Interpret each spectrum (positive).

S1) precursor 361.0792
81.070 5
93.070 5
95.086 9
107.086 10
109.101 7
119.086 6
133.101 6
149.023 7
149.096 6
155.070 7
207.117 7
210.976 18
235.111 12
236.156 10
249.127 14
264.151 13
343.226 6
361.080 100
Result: Best ion formula, uncertain: C19H22BrO2+. (p = 0.56). RT = 10.5 min.
Assigned peaks: 361.080: precursor; 264.151: C19H20O+•; 249.127: C18H17O+ (CH5BrO lost); 236.156: C18H20+•; 235.111: C17H15O+ (C2H7BrO lost); 210.976: C9H8BrO+ (C10H14O lost); 207.117: C16H15+ (C3H7BrO2 lost); 149.096: C10H13O+; 119.086: C9H11+; 109.101: C8H13+; 107.086: C8H11+; 95.086: C7H11+; 93.070: C7H9+; 81.070: C6H9+

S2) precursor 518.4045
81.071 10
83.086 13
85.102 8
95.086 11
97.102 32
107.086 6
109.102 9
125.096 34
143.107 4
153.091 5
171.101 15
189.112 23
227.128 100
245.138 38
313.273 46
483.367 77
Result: Best ion formula, uncertain: C28H56NO7+. RT = 11.3 min.
Assigned peaks: 313.273: C19H37O3+; 245.138: C12H21O5+; 227.128: C12H19O4+; 189.112: C9H17O4+; 171.101: C9H15O3+; 153.091: C9H13O2+; 143.107: C8H15O2+; 125.096: C8H13O+; 109.102: C8H13+; 107.086: C8H11+; 97.102: C7H13+; 95.086: C7H11+; 85.102: C6H13+; 83.086: C6H11+; 81.071: C6H9+

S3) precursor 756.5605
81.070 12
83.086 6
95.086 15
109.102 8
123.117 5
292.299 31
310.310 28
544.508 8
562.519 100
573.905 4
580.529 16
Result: [M+H]+ of C42H77NO10; a weak lead is CCCCC=CCCCCCCCCC(O)C(=O)NC(COC1OC(C(=O)O)C(O)C(O)C1O)C(O)CCCCCCCCCC=CCCCCCC or something close to it. (p = 0.52). RT = 12.0 min.
Structure candidates for C42H77NO10 [M+H]+, most likely first: CCCCC=CCCCCCCCCC(O)C(=O)NC(COC1OC(C(=O)O)C(O)C(O)C1O)C(O)CCCCCCCCCC=CCCCCCC: 20%; something else: 80%
Assigned peaks: 580.529: C36H70NO4+ (C6H8O6 lost); 562.519: C36H68NO3+ (C6H10O7 lost); 544.508: C36H66NO2+; 310.310: C20H40NO+; 123.117: C9H15+; 109.102: C8H13+; 95.086: C7H11+; 83.086: C6H11+; 81.070: C6H9+

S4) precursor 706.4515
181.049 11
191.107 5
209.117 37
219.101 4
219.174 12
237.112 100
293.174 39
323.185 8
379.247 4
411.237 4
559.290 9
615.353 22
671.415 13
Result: Best ion formula, uncertain: C39H64NO10+. (p = 0.61). RT = 10.8 min.
Assigned peaks: 671.415: C39H59O9+ (H2O + NH3 lost); 411.237: C22H35O7+; 379.247: C22H35O5+; 323.185: C18H27O5+; 293.174: C17H25O4+; 237.112: C13H17O4+; 219.174: C15H23O+; 219.101: C13H15O3+; 209.117: C12H17O3+; 191.107: C12H15O2+; 181.049: C9H9O4+

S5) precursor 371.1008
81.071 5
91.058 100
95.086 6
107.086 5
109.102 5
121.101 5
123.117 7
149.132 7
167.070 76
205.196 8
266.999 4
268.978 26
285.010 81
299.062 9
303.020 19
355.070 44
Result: Low-mass fragments fit 123.117 C9H15+, 107.086 C8H11+, 95.086 C7H11+, 81.071 C6H9+. RT = 10.8 min

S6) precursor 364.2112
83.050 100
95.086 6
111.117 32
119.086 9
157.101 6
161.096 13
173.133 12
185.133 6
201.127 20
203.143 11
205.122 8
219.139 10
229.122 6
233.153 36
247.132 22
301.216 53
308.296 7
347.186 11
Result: Likely Brevilin a, CC=C(C)C(=O)OC1C2C(CC(C)C3C=CC(=O)C31C)OC(=O)C2C or a close isomer (C20H26O5, [M+NH4]+). (p = 0.70). RT = 10.4 min.
Structure candidates for C20H26O5 [M+NH4]+, most likely first: Brevilin a, CC=C(C)C(=O)OC1C2C(CC(C)C3C=CC(=O)C31C)OC(=O)C2C: 20%; Senecioylplenolin, CC(C)=CC(=O)OC1C2C(CC(C)C3C=CC(=O)C31C)OC(=O)C2C: 5%; something else: 75%
Assigned peaks: 347.186: C20H27O5+ (NH3 lost); 233.153: C15H21O2+ (C5H9NO3 lost); 229.122: C15H17O2+ (C5H13NO3 lost); 219.139: C14H19O2+ (C6H11NO3 lost); 205.122: C13H17O2+ (C7H13NO3 lost); 203.143: C14H19O+ (C6H11NO4 lost); 201.127: C14H17O+ (C6H13NO4 lost); 185.133: C14H17+ (C6H13NO5 lost); 173.133: C13H17+ (C7H13NO5 lost); 157.101: C12H13+; 119.086: C9H11+; 111.117: C8H15+; 95.086: C7H11+; 83.050: C5H7O+

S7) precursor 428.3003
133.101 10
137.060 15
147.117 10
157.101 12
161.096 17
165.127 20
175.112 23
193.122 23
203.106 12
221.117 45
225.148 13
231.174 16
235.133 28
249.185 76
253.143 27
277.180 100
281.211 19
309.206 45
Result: Likely formula C23H38O6 ([M+NH4]+, ion C23H42NO6+). (p = 0.78). RT = 10.5 min.
Assigned peaks: 309.206: C18H29O4+ (C5H13NO2 lost); 281.211: C17H29O3+ (C6H13NO3 lost); 253.143: C14H21O4+ (C9H21NO2 lost); 249.185: C16H25O2+ (C7H17NO4 lost); 235.133: C14H19O3+ (C9H23NO3 lost); 231.174: C16H23O+ (C7H19NO5 lost); 225.148: C13H21O3+; 221.117: C13H17O3+; 203.106: C13H15O2+; 193.122: C12H17O2+; 175.112: C12H15O+; 165.127: C11H17O+; 157.101: C12H13+; 147.117: C11H15+; 137.060: C8H9O2+

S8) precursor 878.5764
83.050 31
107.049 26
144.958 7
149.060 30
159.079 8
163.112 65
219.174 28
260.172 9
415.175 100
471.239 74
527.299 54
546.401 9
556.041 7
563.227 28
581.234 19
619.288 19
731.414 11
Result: Likely formula C52H76O10 ([M+NH4]+, ion C52H80NO10+). (p = 0.74). RT = 11.3 min.
Assigned peaks: 546.401: C29H56NO8+; 471.239: C27H35O7+; 415.175: C23H27O7+; 219.174: C15H23O+; 163.112: C11H15O+; 149.060: C9H9O2+; 107.049: C7H7O+; 83.050: C5H7O+

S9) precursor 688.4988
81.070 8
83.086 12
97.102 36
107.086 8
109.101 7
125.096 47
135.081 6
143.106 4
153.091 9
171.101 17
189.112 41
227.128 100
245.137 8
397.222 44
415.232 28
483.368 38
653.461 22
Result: Best ion formula, uncertain: C37H70NO10+. RT = 11.6 min.
Assigned peaks: 483.368: C28H51O6+; 227.128: C12H19O4+; 189.112: C9H17O4+; 171.101: C9H15O3+; 153.091: C9H13O2+; 125.096: C8H13O+; 109.101: C8H13+; 107.086: C8H11+; 97.102: C7H13+; 83.086: C6H11+; 81.070: C6H9+

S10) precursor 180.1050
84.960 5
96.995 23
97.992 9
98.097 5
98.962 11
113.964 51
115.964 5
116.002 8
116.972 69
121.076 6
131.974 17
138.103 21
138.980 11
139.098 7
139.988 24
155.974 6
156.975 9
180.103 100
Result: No confident match or formula. RT = 13.1 min

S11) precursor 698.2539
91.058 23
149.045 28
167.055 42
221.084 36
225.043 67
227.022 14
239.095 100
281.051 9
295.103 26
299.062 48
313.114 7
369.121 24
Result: Reads as siloxane background ion. (p = 0.95). RT = 11.2 min

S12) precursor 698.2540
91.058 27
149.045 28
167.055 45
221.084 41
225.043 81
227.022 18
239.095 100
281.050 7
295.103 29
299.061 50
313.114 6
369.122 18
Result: Reads as siloxane background ion. (p = 0.95). RT = 11.6 min

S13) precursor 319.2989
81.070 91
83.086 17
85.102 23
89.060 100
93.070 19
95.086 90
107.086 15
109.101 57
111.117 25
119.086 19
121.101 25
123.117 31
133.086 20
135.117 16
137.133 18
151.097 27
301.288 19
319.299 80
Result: Best ion formula, uncertain: C22H39O+. (p = 0.82). RT = 10.8 min.
Assigned peaks: 319.299: precursor; 137.133: C10H17+ (C12H22O lost); 135.117: C10H15+ (C12H24O lost); 123.117: C9H15+ (C13H24O lost); 121.101: C9H13+ (C13H26O lost); 119.086: C9H11+; 111.117: C8H15+; 109.101: C8H13+; 107.086: C8H11+; 95.086: C7H11+; 93.070: C7H9+; 85.102: C6H13+; 83.086: C6H11+; 81.070: C6H9+

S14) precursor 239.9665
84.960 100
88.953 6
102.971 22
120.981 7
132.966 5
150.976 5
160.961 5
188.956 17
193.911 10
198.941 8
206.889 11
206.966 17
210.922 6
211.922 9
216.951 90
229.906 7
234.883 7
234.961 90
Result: Reads as inorganic or metal-containing ion. (p = 0.80). RT = 13.2 min

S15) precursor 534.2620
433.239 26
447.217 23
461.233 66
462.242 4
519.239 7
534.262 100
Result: Formula candidates: C28H41NO7P+, score 0.10. RT = 11.5 min

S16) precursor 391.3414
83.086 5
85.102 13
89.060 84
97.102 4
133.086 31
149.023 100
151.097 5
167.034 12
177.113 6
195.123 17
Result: Composition C22H47O5+; not identified further. (p = 1.00). RT = 11.3 min.
Assigned peaks: 195.123: C8H19O5+ (C14H28 lost); 151.097: C6H15O4+; 97.102: C7H13+; 85.102: C6H13+; 83.086: C6H11+

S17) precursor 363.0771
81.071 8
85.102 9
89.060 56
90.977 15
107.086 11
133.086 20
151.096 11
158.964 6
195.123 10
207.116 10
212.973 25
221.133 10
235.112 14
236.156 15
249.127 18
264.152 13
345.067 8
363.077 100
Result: Mass differences fit H2O to 345.067. Low-mass fragments fit 107.086 C8H11+, 89.060 C4H9O2+, 85.102 C6H13+, 81.071 C6H9+. Commonly read as 89.060 (polyethylene glycol unit), though other structures fit. RT = 10.5 min

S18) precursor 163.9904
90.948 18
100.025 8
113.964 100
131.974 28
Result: Reads as inorganic or metal-containing ion. (p = 0.80). RT = 13.2 min

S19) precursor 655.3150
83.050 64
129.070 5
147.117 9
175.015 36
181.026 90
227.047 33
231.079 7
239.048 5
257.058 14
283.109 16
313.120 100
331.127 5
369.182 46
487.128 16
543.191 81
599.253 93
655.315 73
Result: Best ion formula, uncertain: C33H53O9P2+. (p = 0.66). RT = 10.8 min.
Structure candidates for C33H52O9P2 [M+H]+, most likely first: CC(C)(C)c1ccc(OP(=O)(O)OCC2(CO)COP(=O)(Oc3ccc(C(C)(C)C)cc3C(C)(C)C)OC2)c(C(C)(C)C)c1 (in silico): 13%; something else: 87%
Assigned peaks: 655.315: precursor; 599.253: C29H45O9P2+ (C4H8 lost); 543.191: C25H37O9P2+ (C8H16 lost); 487.128: C21H29O9P2+ (C12H24 lost); 369.182: C19H30O5P+; 313.120: C15H22O5P+; 257.058: C11H14O5P+; 239.048: C11H12O4P+; 231.079: C10H16O4P+; 227.047: C10H12O4P+; 181.026: C5H10O5P+; 175.015: C6H8O4P+; 147.117: C11H15+; 129.070: C10H9+; 83.050: C5H7O+

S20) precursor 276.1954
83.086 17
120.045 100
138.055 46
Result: [M+H]+ of C17H25NO2; best candidate, uncertain: Menthyl anthranilate, CC1CCC(C(C)C)C(OC(=O)c2ccccc2N)C1. (p = 0.69). RT = 11.0 min.
Structure candidates for C17H25NO2 [M+H]+, most likely first: Menthyl anthranilate, CC1CCC(C(C)C)C(OC(=O)c2ccccc2N)C1: 69%; Citronellyl anthranilate, CC(C)=CCCC(C)CCOC(=O)c1ccccc1N: 15%; something else: 16%
Assigned peaks: 138.055: C7H8NO2+ (C10H18 lost); 120.045: C7H6NO+ (C10H20O lost); 83.086: C6H11+ (C11H15NO2 lost)

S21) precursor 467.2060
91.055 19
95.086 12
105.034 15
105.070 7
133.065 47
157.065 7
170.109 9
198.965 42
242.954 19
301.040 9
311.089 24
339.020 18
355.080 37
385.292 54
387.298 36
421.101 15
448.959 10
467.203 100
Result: Low-mass fragments fit 105.070 C8H9+, 95.086 C7H11+, 91.055 C7H7+. Commonly read as 91.055 (benzyl or tropylium), though other structures fit. RT = 10.5 min

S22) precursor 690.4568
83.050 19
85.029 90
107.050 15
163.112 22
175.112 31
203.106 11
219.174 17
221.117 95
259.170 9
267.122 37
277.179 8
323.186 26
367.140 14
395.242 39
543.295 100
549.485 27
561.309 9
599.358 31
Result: Likely formula C39H60O9 ([M+NH4]+, ion C39H64NO9+). (p = 0.74). RT = 10.8 min.
Assigned peaks: 561.309: C31H45O9+ (C8H19N lost); 395.242: C22H35O6+; 367.140: C18H23O8+; 323.186: C18H27O5+; 267.122: C14H19O5+; 259.170: C17H23O2+; 221.117: C13H17O3+; 219.174: C15H23O+; 203.106: C13H15O2+; 175.112: C12H15O+; 163.112: C11H15O+; 107.050: C7H7O+; 85.029: C4H5O2+; 83.050: C5H7O+

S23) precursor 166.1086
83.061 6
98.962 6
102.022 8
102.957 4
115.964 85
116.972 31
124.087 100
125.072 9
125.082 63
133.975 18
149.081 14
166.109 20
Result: Best ion formula, uncertain: C7H12N5+. (p = 0.68). RT = 13.1 min.
Assigned peaks: 166.109: precursor; 125.082: C5H9N4+ (C2H3N lost); 124.087: C6H10N3+ (CH2N2 lost); 83.061: C4H7N2+ (C3H5N3 lost)

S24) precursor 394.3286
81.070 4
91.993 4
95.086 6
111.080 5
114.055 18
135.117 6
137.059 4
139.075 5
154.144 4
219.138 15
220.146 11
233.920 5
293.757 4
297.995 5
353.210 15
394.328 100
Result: Composition C22H45NNaO3+; not identified further. This ion alone may not settle the call. RT = 10.4 min

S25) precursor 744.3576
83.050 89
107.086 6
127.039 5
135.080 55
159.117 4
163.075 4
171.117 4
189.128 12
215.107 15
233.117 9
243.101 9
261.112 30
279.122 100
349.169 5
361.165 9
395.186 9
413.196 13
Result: Formula candidates: C39H54NO13+, score 0.58. Assuming C39H54NO13+: assigned ions: 413.196 C24H29O6+, 395.186 C24H27O5+, 361.165 C20H25O6+, 279.122 C15H19O5+, 261.112 C15H17O4+, 243.101 C15H15O3+, 233.117 C14H17O3+, 215.107 C14H15O2+, 189.128 C13H17O+, 171.117 C13H15+, 163.075 C10H11O2+, 159.117 C12H15+, 127.039 C6H7O3+, 107.086 C8H11+, 83.050 C5H7O+. RT = 10.3 min

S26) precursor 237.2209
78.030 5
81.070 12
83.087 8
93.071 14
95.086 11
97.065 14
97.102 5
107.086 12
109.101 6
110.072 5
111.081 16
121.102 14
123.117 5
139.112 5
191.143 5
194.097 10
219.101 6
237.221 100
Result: Likely formula C16H28O ([M+H]+, ion C16H29O+). (p = 0.87). RT = 11.1 min.
Structure candidates for C16H28O [M+H]+, most likely first: Ambroxide, CC1(C)CCCC2(C)C1CCC1(C)OCCC12: 29%; something else: 71%
Assigned peaks: 237.221: precursor; 139.112: C9H15O+ (C7H14 lost); 123.117: C9H15+ (C7H14O lost); 121.102: C9H13+ (C7H16O lost); 111.081: C7H11O+ (C9H18 lost); 109.101: C8H13+ (C8H16O lost); 107.086: C8H11+ (C8H18O lost); 97.102: C7H13+ (C9H16O lost); 97.065: C6H9O+ (C10H20 lost); 95.086: C7H11+ (C9H18O lost); 93.071: C7H9+ (C9H20O lost); 83.087: C6H11+ (C10H18O lost); 81.070: C6H9+ (C10H20O lost)

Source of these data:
Source given for the study: environmental samples
Instrument: Q Exactive
Preparation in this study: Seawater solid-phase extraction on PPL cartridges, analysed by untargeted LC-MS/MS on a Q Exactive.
Material: coastal sea water DOM
Extract: PPL solid-phase extraction
Dataset: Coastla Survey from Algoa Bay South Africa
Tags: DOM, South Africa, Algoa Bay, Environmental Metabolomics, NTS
